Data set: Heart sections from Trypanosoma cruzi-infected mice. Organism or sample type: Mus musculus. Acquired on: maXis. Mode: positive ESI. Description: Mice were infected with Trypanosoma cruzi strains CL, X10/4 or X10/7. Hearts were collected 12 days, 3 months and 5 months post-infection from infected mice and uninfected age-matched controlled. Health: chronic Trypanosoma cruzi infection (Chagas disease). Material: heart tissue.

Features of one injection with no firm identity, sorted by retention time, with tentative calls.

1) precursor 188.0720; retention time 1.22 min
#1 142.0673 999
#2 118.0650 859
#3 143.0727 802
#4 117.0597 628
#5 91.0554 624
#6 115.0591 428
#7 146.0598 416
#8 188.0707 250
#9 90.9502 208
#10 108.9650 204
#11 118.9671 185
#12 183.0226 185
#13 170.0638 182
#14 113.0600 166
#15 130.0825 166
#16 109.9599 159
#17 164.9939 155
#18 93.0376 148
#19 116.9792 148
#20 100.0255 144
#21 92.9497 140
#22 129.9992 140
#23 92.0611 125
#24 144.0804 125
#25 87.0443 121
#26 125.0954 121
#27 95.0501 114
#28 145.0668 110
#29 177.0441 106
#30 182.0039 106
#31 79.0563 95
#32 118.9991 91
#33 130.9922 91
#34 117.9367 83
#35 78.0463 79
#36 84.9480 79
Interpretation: The ion is C11H10NO2+.

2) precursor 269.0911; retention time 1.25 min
#1 137.0483 999
#2 136.0651 390
#3 123.0592 187
#4 119.0382 184
#5 110.0362 160
#6 194.9547 143
#7 149.0128 136
#8 95.0618 129 = C5H7N2+
#9 168.9969 104
#10 173.0496 102
#11 119.0189 97
#12 112.0865 95 = C5H10N3+
#13 160.9939 95
#14 210.0637 87
#15 228.9891 87
#16 239.9564 80
#17 114.9401 78
#18 105.0025 75
#19 120.0200 75
#20 219.0597 70
#21 188.0011 68
#22 94.0396 63 = C4H4N3+
#23 141.1032 58 = C7H13N2O+
#24 196.9448 58
#25 90.9502 56
#26 173.1457 56
Interpretation: Likely formula C10H12N4O5 ([M+H]+, ion C10H13N4O5+). (p = 0.84).
Candidates for C10H12N4O5 [M+H]+, with the chance of each: 0.26 Allopurinol riboside, OCC1OC(n2ncc3c(O)ncnc32)C(O)C1O; 0.10 Inosine, O=c1nc[nH]c2c1ncn2C1OC(CO)C(O)C1O; 0.64 not listed

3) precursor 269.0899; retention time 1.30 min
#1 137.0455 999 = C5H5N4O+
#2 136.0651 411
#3 190.9629 266
#4 84.0435 119 = C4H6NO+
#5 122.0597 108 = C7H8NO+
#6 135.0448 100 = C8H7O2+
#7 143.0261 100
#8 186.9630 95
#9 149.0090 92
#10 195.9406 90
#11 203.9120 90
#12 265.9726 90
#13 121.0297 84 = C7H5O2+
#14 167.0236 79
#15 169.9378 79
#16 148.0720 76 = C4H10N3O3+
#17 123.0551 74 = C6H7N2O+
#18 154.9459 74
#19 172.9525 71
#20 192.0766 71 = C9H10N3O2+
#21 218.0891 63
#22 218.0625 55
#23 114.9709 53
#24 136.9335 53
#25 136.9090 50
#26 108.9557 42
Interpretation: Ion formula probably C10H13N4O5+. (p = 0.66).
Candidates for C10H12N4O5 [M+H]+, with the chance of each: 0.26 Allopurinol riboside, OCC1OC(n2ncc3c(O)ncnc32)C(O)C1O; 0.05 Inosine, O=c1nc[nH]c2c1ncn2C1OC(CO)C(O)C1O; 0.69 not listed

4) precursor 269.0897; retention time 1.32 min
#1 137.0462 999 = C5H5N4O+
#2 110.0363 381
#3 136.0620 173 = C4H10NO4+
#4 154.0628 126
#5 93.0773 124
#6 173.0232 103
#7 244.8459 98
#8 128.0435 95
#9 179.0846 95
#10 126.0225 93
#11 139.0489 93
#12 154.9391 93
#13 95.0447 88
#14 256.9471 88
#15 203.0275 85
#16 216.0819 85
#17 167.0254 82
#18 77.0425 77
#19 259.0084 75
#20 190.9581 70
#21 263.0945 70
#22 249.0331 67
#23 123.0571 64 = C6H7N2O+
#24 197.0244 62
#25 209.0766 59
#26 174.9814 57
#27 119.0369 44
Interpretation: Likely formula C10H12N4O5 ([M+H]+, ion C10H13N4O5+). (p = 0.90).
Candidates for C10H12N4O5 [M+H]+, with the chance of each: 0.26 Inosine, O=c1nc[nH]c2c1ncn2C1OC(CO)C(O)C1O; 0.08 Allopurinol riboside, OCC1OC(n2ncc3c(O)ncnc32)C(O)C1O; 0.04 O=c1[nH]cnc2c1ncn2C1CC(O)C(C(O)O)O1; 0.62 not listed

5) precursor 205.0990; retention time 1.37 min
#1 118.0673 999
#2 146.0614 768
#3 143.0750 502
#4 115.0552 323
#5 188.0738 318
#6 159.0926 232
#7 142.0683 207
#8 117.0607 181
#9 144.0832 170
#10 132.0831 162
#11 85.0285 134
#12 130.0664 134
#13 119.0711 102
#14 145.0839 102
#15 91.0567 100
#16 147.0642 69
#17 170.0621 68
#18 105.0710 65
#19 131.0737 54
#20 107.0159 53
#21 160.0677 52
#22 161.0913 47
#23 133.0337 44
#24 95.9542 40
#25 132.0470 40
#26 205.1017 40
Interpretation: The ion is C11H13N2O2+. This scan alone may not settle the call.

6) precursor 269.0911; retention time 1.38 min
#1 137.0480 999
#2 172.9544 248
#3 130.0685 208
#4 136.0629 205
#5 206.9663 177
#6 118.9874 165
#7 149.0141 157
#8 190.9636 157
#9 110.0392 145
#10 195.9402 145
#11 214.9547 142
#12 138.0374 138
#13 138.9897 138
#14 120.9872 130
#15 124.0629 130
#16 133.0663 130
#17 154.9251 130
#18 113.9846 126
#19 177.0654 122 = C9H9N2O2+
#20 91.9509 114
#21 127.0368 114
#22 217.9432 110
#23 219.0670 94
#24 223.1975 94
#25 182.0399 90
#26 208.9718 83
#27 174.9886 75
#28 213.9477 75
Interpretation: Likely formula C10H12N4O5 ([M+H]+, ion C10H13N4O5+). This scan alone may not settle the call. (p = 0.84).
Candidates for C10H12N4O5 [M+H]+, with the chance of each: 0.19 Allopurinol riboside, OCC1OC(n2ncc3c(O)ncnc32)C(O)C1O; 0.07 Inosine, O=c1nc[nH]c2c1ncn2C1OC(CO)C(O)C1O; 0.74 not listed

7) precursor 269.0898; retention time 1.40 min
#1 137.0472 999
#2 136.0634 181
#3 170.9584 130
#4 85.0312 112
#5 218.9597 112
#6 172.9605 87
#7 177.0123 78
#8 206.9309 78
#9 167.0316 76
#10 228.9948 76
#11 98.9864 74
#12 196.9404 74
#13 110.0339 72 = C4H4N3O+
#14 106.9458 69
#15 109.0568 67
#16 86.0987 65
#17 138.0053 63
#18 156.0793 63
#19 195.0824 56
#20 140.0189 54
#21 251.8853 54
#22 90.9500 49
#23 113.0772 49
#24 124.9827 47
#25 135.0437 43 = C8H7O2+
Interpretation: Tentatively Allopurinol riboside, OCC1OC(n2ncc3c(O)ncnc32)C(O)C1O (C10H12N4O5, [M+H]+). (p = 0.56).
Candidates for C10H12N4O5 [M+H]+, with the chance of each: 0.56 Allopurinol riboside, OCC1OC(n2ncc3c(O)ncnc32)C(O)C1O; 0.06 Inosine, O=c1nc[nH]c2c1ncn2C1OC(CO)C(O)C1O; 0.38 not listed

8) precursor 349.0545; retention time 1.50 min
#1 137.0471 999
#2 136.0639 366
#3 97.0290 207 = C5H5O2+
#4 119.0389 124
#5 123.0572 100
#6 166.0520 88
#7 146.0230 74
#8 94.0419 64
#9 200.0200 63
#10 250.0755 61
#11 247.0889 54
#12 227.1658 50
#13 81.0726 46
#14 94.0654 46 = C6H8N+
#15 110.0338 46 = C4H4N3O+
#16 131.9934 46 = C3H2NO5+
#17 183.0108 46
#18 136.9326 42
#19 149.0271 42
#20 187.9381 42
#21 230.1223 42
#22 237.0241 42
#23 86.0973 41
#24 95.0449 41
Interpretation: [M+H]+ of C10H13N4O8P; probably Inosine-5'-monophosphate, O=c1nc[nH]c2c1ncn2C1OC(COP(=O)(O)O)C(O)C1O or a near isomer. (p = 0.82).
Candidates for C10H13N4O8P [M+H]+, with the chance of each: 0.48 Inosine-5'-monophosphate, O=c1nc[nH]c2c1ncn2C1OC(COP(=O)(O)O)C(O)C1O; 0.04 O=P(O)(O)OCC1OC(n2cnc3nc(O)ncc32)C(O)C1O; 0.04 inosine 3'-monophosphate, O=P(O)(O)OC1C(CO)OC(n2cnc3c(O)ncnc32)C1O; 0.04 Inosine 2'-phosphate, O=c1nc[nH]c2c1ncn2C1OC(CO)C(O)C1OP(=O)(O)O; 0.40 not listed

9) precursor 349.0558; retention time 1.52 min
#1 137.0472 999
#2 136.0618 354
#3 97.0299 346 = C5H5O2+
#4 119.0345 198
#5 110.0387 191
#6 138.0538 142
#7 137.0705 129 = C7H9N2O+
#8 182.0305 102
#9 94.0454 96
#10 119.0578 94
#11 205.9355 92
#12 151.9766 90
#13 125.0768 87
#14 244.8346 83
#15 203.0237 79
#16 201.0485 77
#17 244.9419 77
#18 119.0008 75
#19 193.0038 71
#20 81.0452 67
#21 90.9481 67
#22 176.0386 65
#23 98.9895 62
#24 139.0940 62
#25 207.0319 58
#26 155.0325 56
#27 192.0200 56
#28 86.0976 54
#29 189.9968 52
#30 148.9848 50
#31 181.9759 50
#32 184.0714 50 = C7H10N3O3+
#33 160.0257 42
#34 186.0217 42
Interpretation: Likely Inosine-5'-monophosphate, O=c1nc[nH]c2c1ncn2C1OC(COP(=O)(O)O)C(O)C1O (C10H13N4O8P, [M+H]+). (p = 0.80).
Candidates for C10H13N4O8P [M+H]+, with the chance of each: 0.80 Inosine-5'-monophosphate, O=c1nc[nH]c2c1ncn2C1OC(COP(=O)(O)O)C(O)C1O; 0.20 not listed

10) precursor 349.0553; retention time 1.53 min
#1 137.0471 999
#2 136.0616 979 = C4H10NO4+
#3 119.0362 227
#4 138.0483 185
#5 163.0303 117
#6 123.0564 113
#7 135.0551 111 = C7H7N2O+
#8 146.0077 105 = C4H4NO5+
#9 110.0364 100
#10 209.9743 86
#11 125.0206 82
#12 97.0327 70
#13 86.0980 68
#14 211.9472 68
#15 113.0039 66
#16 173.0107 66 = C5H6N2O3P+
#17 187.1483 66
#18 185.0826 64
#19 326.8860 64
#20 157.0019 60
#21 218.1420 60
#22 147.0345 58
#23 164.0219 58 = C3H7N3O3P+
#24 164.9835 58
#25 194.9575 56
#26 133.0085 54
#27 189.0643 50
#28 204.0598 50 = C6H10N3O5+
#29 105.0723 48
#30 293.9700 44
Interpretation: Tentatively Inosine-5'-monophosphate, O=c1nc[nH]c2c1ncn2C1OC(COP(=O)(O)O)C(O)C1O (C10H13N4O8P, [M+H]+). (p = 0.66).
Candidates for C10H13N4O8P [M+H]+, with the chance of each: 0.66 Inosine-5'-monophosphate, O=c1nc[nH]c2c1ncn2C1OC(COP(=O)(O)O)C(O)C1O; 0.07 inosine 3'-monophosphate, O=P(O)(O)OC1C(CO)OC(n2cnc3c(O)ncnc32)C1O; 0.07 Inosine 2'-phosphate, O=c1nc[nH]c2c1ncn2C1OC(CO)C(O)C1OP(=O)(O)O; 0.20 not listed

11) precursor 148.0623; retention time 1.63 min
#1 84.0458 999 = C4H6NO+
#2 131.0513 177
#3 97.0135 146
#4 91.0553 137
#5 102.0540 131 = C4H8NO2+
#6 81.0366 122
#7 90.9491 97
#8 112.0387 94 = C5H6NO2+
#9 148.0632 85
#10 132.0004 67
#11 84.9600 58
Interpretation: Tentatively glutamic acid, NC(CCC(=O)O)C(=O)O (C5H9NO4, [M+H]+). (p = 0.54).
Candidates for C5H9NO4 [M+H]+, with the chance of each: 0.54 glutamic acid, NC(CCC(=O)O)C(=O)O; 0.06 4-Hydroxyglutamate semialdehyde, NC(CC(O)C=O)C(=O)O; 0.40 not listed

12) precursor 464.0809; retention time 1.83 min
#1 162.0786 999
#2 252.0747 733
#3 136.0629 491
#4 188.0573 416
#5 192.0519 252
#6 253.0755 206
#7 137.0638 162
#8 206.0676 154
#9 119.0371 142
#10 148.0633 125
#11 97.0292 121 = C5H5O2+
#12 187.0316 114
#13 159.0290 96
#14 164.0524 94
#15 291.0649 94
#16 194.9412 85
#17 246.9332 85
#18 229.9314 81 = C2HNO10P+
#19 93.0694 77 = C7H9+
#20 330.9116 75
#21 205.0793 73
#22 288.9387 73
#23 361.4381 73
#24 112.0459 71
#25 186.0425 71
#26 188.9262 71
#27 264.0639 71
#28 359.8808 71
#29 293.0482 69
#30 305.9729 65
#31 197.0407 62 = C4H9N2O7+
#32 337.8168 62
#33 371.0249 58
#34 109.0631 56
#35 131.0486 56
#36 152.0617 56
Interpretation: Likely N(6)-(1,2-dicarboxyethyl)-AMP, O=C(O)CC(Nc1ncnc2c1ncn2C1OC(COP(=O)(O)O)C(O)C1O)C(=O)O (C14H18N5O11P, [M+H]+). (p = 0.87).
Candidates for C14H18N5O11P [M+H]+, with the chance of each: 0.87 N(6)-(1,2-dicarboxyethyl)-AMP, O=C(O)CC(Nc1ncnc2c1ncn2C1OC(COP(=O)(O)O)C(O)C1O)C(=O)O; 0.13 not listed

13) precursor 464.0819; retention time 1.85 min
#1 162.0791 999
#2 188.0560 783
#3 192.0514 578
#4 252.0749 561
#5 148.0631 454
#6 136.0659 434
#7 84.0464 395
#8 234.0615 375
#9 163.0833 278
#10 119.0368 258
#11 137.0620 193
#12 242.0078 170
#13 206.0641 153
#14 242.0974 153
#15 342.8762 147
#16 193.0469 140
#17 276.0089 137
#18 177.0309 134
#19 276.0788 134
#20 330.9967 131
#21 97.0303 127 = C5H5O2+
#22 196.9797 127
#23 160.0591 121
#24 369.0343 121
#25 146.0469 118
#26 280.9616 118
#27 410.7948 118
#28 97.0081 114
#29 251.0920 111
#30 102.0565 108 = C4H8NO2+
#31 157.8363 108
#32 76.0213 104
#33 109.0637 104
#34 253.0772 104
#35 367.0146 104
#36 464.0769 104 = C14H19N5O11P+ (precursor)
Interpretation: Likely N(6)-(1,2-dicarboxyethyl)-AMP, O=C(O)CC(Nc1ncnc2c1ncn2C1OC(COP(=O)(O)O)C(O)C1O)C(=O)O (C14H18N5O11P, [M+H]+). (p = 0.86).
Candidates for C14H18N5O11P [M+H]+, with the chance of each: 0.86 N(6)-(1,2-dicarboxyethyl)-AMP, O=C(O)CC(Nc1ncnc2c1ncn2C1OC(COP(=O)(O)O)C(O)C1O)C(=O)O; 0.14 not listed

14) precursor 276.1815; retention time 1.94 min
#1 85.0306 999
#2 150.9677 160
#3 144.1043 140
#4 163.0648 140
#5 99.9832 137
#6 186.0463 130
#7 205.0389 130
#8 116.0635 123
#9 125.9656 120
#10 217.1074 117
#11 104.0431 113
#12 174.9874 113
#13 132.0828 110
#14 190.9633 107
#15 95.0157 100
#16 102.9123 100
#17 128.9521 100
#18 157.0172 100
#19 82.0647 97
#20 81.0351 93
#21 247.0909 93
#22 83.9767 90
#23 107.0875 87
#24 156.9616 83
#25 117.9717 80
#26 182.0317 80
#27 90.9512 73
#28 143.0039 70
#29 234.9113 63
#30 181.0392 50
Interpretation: Ion formula probably C13H26NO5+. This scan alone may not settle the call. Much of the strong signal is not assigned to this ion.

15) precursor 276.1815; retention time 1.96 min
#1 85.0294 999 = C4H5O2+
#2 154.9465 127
#3 161.9646 116
#4 93.0713 107 = C7H9+
#5 103.0453 105
#6 178.9762 105
#7 196.0271 102
#8 218.1160 99
#9 219.0245 91
#10 79.0570 88
#11 94.0741 88
#12 134.9769 88
#13 204.9290 88
#14 168.9277 85
#15 170.9167 85
#16 97.9683 83
#17 205.9874 80
#18 252.9218 80
#19 129.0773 77
#20 179.9739 77
#21 212.9992 77
#22 248.0581 77
#23 108.0886 74
#24 199.0791 74
#25 83.0489 69 = C5H7O+
#26 149.9792 69
#27 252.8920 69
#28 125.9563 66
#29 226.8689 66
#30 190.9725 55
#31 136.0613 52 = C4H10NO4+
#32 223.0242 50
Interpretation: Ion formula probably C13H26NO5+. This scan alone may not settle the call. (p = 0.73)

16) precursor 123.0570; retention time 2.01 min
#1 80.0513 999 = C5H6N+
#2 123.0569 803 = C6H7N2O+ (precursor)
#3 96.0464 244 = C5H6NO+
#4 78.0349 99 = C5H4N+
Interpretation: Likely Nicotinamide, NC(=O)c1cccnc1 (C6H6N2O, [M+H]+). This scan alone may not settle the call. (p = 0.79).
Candidates for C6H6N2O [M+H]+, with the chance of each: 0.79 Nicotinamide, NC(=O)c1cccnc1; 0.21 not listed
